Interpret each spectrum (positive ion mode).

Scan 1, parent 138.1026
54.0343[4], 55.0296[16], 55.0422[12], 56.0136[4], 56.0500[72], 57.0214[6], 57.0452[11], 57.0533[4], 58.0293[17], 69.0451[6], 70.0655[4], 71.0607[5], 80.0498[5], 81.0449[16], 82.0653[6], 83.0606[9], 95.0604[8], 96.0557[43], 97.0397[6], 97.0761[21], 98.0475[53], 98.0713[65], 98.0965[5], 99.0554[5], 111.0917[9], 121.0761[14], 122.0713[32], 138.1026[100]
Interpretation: Losses from the precursor: NH3 to 121.0761, HCN to 111.0917, C3H6 to 96.0557. Fragment formulas: 122.0713 C6H8N3+, 98.0713 C4H8N3+, 96.0557 C4H6N3+, 56.0500 C3H6N+. Ion C7H12N3+, likely [M+H]+ of C7H11N3; structure open. tR 7.5 min.

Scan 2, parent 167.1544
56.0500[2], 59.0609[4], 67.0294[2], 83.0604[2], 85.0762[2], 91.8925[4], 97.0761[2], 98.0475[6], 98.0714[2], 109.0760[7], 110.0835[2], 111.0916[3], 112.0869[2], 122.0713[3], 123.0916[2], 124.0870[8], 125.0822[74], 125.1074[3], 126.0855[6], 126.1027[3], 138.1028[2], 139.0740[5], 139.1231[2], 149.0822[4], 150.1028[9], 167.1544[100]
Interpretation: Tentative composition C10H19N2+. Another ion of the same compound would help confirm this. tR 7.8 min.

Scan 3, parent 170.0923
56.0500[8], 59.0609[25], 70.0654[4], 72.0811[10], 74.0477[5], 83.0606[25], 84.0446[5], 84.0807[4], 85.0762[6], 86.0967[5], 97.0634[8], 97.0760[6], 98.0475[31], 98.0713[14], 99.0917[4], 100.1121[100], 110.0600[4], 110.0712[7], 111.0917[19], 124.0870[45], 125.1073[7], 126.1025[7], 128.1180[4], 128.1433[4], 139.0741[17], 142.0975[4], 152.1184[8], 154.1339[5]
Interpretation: Losses from the precursor: CH2O2 to 124.0870. Peaks explained: 124.0870 C6H10N3+, 59.0609 C2H7N2+. Ion C7H12N3O2+, likely [M+H]+ of C7H11N3O2; structure open. tR 8.0 min.

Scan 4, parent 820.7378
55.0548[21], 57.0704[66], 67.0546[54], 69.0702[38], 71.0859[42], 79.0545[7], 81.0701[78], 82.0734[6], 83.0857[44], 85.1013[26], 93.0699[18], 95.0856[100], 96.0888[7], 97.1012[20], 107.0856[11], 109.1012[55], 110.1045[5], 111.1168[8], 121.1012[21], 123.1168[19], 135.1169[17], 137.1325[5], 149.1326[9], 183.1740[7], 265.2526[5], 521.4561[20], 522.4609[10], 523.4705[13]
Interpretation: Fragment formulas: 95.0856 C7H11+, 81.0701 C6H9+. Ion C51H98NO6+, likely [M+NH4]+ of C51H94O6; structure open. tR 8.0 min.

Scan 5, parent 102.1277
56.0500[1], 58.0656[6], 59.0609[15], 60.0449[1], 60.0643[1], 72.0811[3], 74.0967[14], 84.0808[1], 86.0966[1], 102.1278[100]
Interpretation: Losses from the precursor: C2H4 to 74.0967. Peaks explained: 74.0967 C4H12N+, 58.0656 C3H8N+. Composition C6H16N+; not identified further. Class: Organonitrogen compounds. tR 8.0 min.

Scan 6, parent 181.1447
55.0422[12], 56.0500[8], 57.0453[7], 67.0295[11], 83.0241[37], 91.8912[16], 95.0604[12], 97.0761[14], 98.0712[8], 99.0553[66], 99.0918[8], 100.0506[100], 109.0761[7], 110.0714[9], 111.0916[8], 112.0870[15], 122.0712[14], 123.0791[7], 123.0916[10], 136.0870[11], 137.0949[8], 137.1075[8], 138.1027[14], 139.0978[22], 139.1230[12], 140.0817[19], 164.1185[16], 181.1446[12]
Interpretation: Losses from the precursor: NH3 to 164.1185, C3H6 to 139.0978, C2H7N to 136.0870, C3H9N to 122.0712. Tentative composition C9H17N4+. This spectrum alone may not be enough to confirm it. Much of the strong signal is not assigned to this ion. tR 7.7 min.

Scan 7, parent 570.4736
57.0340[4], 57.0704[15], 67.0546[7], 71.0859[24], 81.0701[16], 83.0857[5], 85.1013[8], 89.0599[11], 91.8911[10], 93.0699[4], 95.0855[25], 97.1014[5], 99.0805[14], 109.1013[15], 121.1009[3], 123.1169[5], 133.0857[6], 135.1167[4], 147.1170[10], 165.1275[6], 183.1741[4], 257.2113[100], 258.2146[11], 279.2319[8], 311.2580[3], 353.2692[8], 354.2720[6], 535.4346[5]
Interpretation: Tentative composition C33H64NO6+. tR 7.4 min.

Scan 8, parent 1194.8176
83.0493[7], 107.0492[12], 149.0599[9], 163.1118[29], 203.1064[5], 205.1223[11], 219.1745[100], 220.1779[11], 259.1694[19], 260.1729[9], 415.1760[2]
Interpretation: Fragments: 259.1694 C17H23O2+, 219.1745 C15H23O+, 205.1223 C13H17O2+, 163.1118 C11H15O+, 149.0599 C9H9O2+, 107.0492 C7H7O+. [M+NH4]+ of C73H108O12; a weak lead is Antioxidant 1010, CC(C)(C)c1cc(CCC(=O)OCC(COC(=O)CCc2cc(C(C)(C)C)c(O)c(C(C)(C)C)c2)(COC(=O)CCc2cc(C(C)(C)C)c(O)c(C(C)(C)C)c2)COC(=O)CCc2cc(C(C)(C)C)c(O)c(C(C)(C)C)c2)cc(C(C)(C)C)c1O or something close to it. tR 7.9 min.
Possible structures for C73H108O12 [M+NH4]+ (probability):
- Antioxidant 1010, CC(C)(C)c1cc(CCC(=O)OCC(COC(=O)CCc2cc(C(C)(C)C)c(O)c(C(C)(C)C)c2)(COC(=O)CCc2cc(C(C)(C)C)c(O)c(C(C)(C)C)c2)COC(=O)CCc2cc(C(C)(C)C)c(O)c(C(C)(C)C)c2)cc(C(C)(C)C)c1O: 46%
- none of these: 54%

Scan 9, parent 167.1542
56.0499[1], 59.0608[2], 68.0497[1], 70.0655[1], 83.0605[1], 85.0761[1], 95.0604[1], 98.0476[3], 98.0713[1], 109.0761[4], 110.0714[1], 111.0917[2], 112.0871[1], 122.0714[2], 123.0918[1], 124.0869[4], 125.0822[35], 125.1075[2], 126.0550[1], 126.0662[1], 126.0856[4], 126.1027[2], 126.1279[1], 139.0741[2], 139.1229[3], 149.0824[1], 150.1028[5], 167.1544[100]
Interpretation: Tentative composition C10H19N2+. Another ion of the same compound would help confirm this. tR 7.5 min.

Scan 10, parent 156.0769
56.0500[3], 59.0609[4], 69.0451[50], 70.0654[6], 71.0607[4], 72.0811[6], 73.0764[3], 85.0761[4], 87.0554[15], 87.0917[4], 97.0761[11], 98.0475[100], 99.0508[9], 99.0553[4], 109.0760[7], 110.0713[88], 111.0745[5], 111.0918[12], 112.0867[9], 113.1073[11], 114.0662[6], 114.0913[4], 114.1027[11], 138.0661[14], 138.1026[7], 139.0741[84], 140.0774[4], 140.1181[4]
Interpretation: Losses from the precursor: H2O to 138.0661, CH2O2 to 110.0713. Likely histidine, NC(Cc1c[nH]cn1)C(=O)O (C6H9N3O2, [M+H]+). tR 7.4 min.
Possible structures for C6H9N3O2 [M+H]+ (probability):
- histidine, NC(Cc1c[nH]cn1)C(=O)O: 76%
- none of these: 24%

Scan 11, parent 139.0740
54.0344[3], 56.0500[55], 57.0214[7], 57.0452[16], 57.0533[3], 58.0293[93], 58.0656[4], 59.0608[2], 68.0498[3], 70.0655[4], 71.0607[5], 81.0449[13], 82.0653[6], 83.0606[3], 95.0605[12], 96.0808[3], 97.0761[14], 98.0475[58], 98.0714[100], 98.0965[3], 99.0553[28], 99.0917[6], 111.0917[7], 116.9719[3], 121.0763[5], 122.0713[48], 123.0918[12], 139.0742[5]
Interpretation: Fragments with one fitting formula: 122.0713 C6H8N3+, 99.0553 C4H7N2O+, 98.0714 C4H8N3+. No formula scored well. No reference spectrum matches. tR 8.0 min.

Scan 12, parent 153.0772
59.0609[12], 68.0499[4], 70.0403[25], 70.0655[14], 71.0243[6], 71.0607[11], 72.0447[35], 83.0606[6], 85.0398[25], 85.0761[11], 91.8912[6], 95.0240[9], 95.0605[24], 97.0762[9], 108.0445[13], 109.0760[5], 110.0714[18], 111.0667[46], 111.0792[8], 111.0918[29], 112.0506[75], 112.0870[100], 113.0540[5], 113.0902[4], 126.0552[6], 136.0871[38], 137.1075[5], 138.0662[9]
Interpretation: Losses from the precursor: C2H2O to 111.0667, HNCO to 110.0714. Tentative composition C6H9N4O+. tR 7.9 min.

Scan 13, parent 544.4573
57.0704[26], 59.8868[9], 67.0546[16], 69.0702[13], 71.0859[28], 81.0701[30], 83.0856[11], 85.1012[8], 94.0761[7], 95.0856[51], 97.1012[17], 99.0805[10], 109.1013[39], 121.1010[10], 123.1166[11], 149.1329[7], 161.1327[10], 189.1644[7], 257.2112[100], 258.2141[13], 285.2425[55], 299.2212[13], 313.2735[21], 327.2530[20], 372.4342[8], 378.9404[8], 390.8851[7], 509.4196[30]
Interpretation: Losses from the precursor: H2O + NH3 to 509.4196. Peaks explained: 285.2425 C17H33O3+, 257.2112 C15H29O3+, 95.0856 C7H11+. Tentative composition C31H62NO6+. tR 7.4 min.

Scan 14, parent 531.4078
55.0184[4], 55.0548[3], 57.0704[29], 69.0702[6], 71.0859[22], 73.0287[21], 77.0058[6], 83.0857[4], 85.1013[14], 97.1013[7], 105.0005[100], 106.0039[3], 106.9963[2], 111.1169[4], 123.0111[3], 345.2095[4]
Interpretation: [M+H]+ of C30H58O5S; probably CCCCCCCCCCCCOC(=O)CCSCCC(=O)OCCCCCCC(O)CCCCC or a near isomer. Class: Carboxylic acids and derivatives. tR 7.7 min.
Possible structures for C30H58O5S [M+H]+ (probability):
- Didodecyl 3,3'-sulphinylbispropionate, CCCCCCCCCCCCOC(=O)CC[S+]([O-])CCC(=O)OCCCCCCCCCCCC: 30%
- CCCCCCCCCCCCOC(=O)CCSCCC(=O)OCCCCCCC(O)CCCCC: 5%
- CCCCCCCCCCCCOC(=O)CCSCC(O)C(=O)OCCCCCCCCCCCC: 4%
- CC(C)CCCCCCCCCOC(=O)CC[S+]([O-])CCC(=O)OCCCCCCCCCC(C)C (in silico): 3%
- CCCCCCCCCCCCOC(=O)CCSCCC(=O)OCCCCCCCCCCCCO (in silico): 3%
- none of these: 55%

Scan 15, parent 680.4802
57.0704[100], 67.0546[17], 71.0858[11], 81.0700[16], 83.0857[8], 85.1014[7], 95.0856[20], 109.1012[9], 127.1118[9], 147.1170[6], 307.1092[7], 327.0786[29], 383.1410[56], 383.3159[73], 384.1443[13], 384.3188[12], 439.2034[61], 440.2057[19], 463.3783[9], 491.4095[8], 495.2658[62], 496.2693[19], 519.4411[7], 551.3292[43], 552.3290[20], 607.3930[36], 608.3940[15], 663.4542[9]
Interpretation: Fragment formulas: 495.2658 C30H40O4P+, 57.0704 C4H9+. Ion C42H67NO4P+, likely [M+NH4]+ of C42H63O4P; structure open. Class: Organic phosphoric acids and derivatives. tR 7.9 min.
Possible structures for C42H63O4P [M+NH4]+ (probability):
- Tris(2,4-di-tert-butylphenyl)phosphate, CC(C)(C)c1ccc(OP(=O)(Oc2ccc(C(C)(C)C)cc2C(C)(C)C)Oc2ccc(C(C)(C)C)cc2C(C)(C)C)c(C(C)(C)C)c1: 30%
- tris(3,5-ditert-butylphenyl) phosphate, CC(C)(C)c1cc(OP(=O)(Oc2cc(C(C)(C)C)cc(C(C)(C)C)c2)Oc2cc(C(C)(C)C)cc(C(C)(C)C)c2)cc(C(C)(C)C)c1: 6%
- none of these: 64%

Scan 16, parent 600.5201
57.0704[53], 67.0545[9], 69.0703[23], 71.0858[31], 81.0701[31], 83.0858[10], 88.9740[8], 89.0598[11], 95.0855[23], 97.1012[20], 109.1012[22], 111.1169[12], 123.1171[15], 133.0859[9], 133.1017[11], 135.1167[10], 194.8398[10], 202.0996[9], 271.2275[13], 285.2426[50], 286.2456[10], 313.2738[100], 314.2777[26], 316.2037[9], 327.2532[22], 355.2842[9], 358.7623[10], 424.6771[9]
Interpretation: Ion C35H70NO6+, likely [M+NH4]+ of C35H66O6; structure open. Class: Glycerolipids. tR 7.9 min.

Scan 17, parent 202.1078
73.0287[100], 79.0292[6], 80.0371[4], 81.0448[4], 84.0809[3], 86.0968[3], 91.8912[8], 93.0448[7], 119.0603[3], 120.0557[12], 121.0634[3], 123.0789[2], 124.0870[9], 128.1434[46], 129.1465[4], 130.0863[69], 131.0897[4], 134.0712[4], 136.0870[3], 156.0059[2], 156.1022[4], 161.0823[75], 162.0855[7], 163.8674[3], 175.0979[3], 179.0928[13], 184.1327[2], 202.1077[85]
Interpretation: Composition C9H16NO4+; not identified further. This scan alone may not settle the call. tR 8.0 min.

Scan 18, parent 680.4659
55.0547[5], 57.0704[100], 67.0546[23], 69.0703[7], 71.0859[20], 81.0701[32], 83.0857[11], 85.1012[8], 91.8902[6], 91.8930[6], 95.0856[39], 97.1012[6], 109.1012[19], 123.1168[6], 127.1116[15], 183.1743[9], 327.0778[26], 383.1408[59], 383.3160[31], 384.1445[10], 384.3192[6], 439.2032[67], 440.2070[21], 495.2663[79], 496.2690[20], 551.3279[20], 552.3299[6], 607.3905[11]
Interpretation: Fragments with one fitting formula: 95.0856 C7H11+, 81.0701 C6H9+, 57.0704 C4H9+. No formula scored well. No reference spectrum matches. tR 7.9 min.

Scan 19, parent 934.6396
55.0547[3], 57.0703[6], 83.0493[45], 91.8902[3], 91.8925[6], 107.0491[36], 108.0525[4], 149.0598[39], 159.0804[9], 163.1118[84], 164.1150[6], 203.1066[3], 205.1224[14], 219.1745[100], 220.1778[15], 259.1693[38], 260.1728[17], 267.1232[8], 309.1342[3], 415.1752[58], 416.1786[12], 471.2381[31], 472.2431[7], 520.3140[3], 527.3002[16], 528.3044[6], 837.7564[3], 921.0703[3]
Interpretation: Tentatively CC(C)(C)c1cc(CCC(=O)OCC(CO)(COC(=O)CCc2cc(C(C)(C)C)c(O)c(C(C)(C)C)c2)COC(=O)CCc2cc(C(C)(C)C)c(O)c(C(C)(C)C)c2)cc(C(C)(C)C)c1O (C56H84O10, [M+NH4]+). Class: Benzene and substituted derivatives. tR 7.3 min.
Possible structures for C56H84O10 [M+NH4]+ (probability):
- CC(C)(C)c1cc(CCC(=O)OCC(CO)(COC(=O)CCc2cc(C(C)(C)C)c(O)c(C(C)(C)C)c2)COC(=O)CCc2cc(C(C)(C)C)c(O)c(C(C)(C)C)c2)cc(C(C)(C)C)c1O: 68%
- none of these: 32%

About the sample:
Source: Homo sapiens
Instrument: Q Exactive
Sample: material: human milk
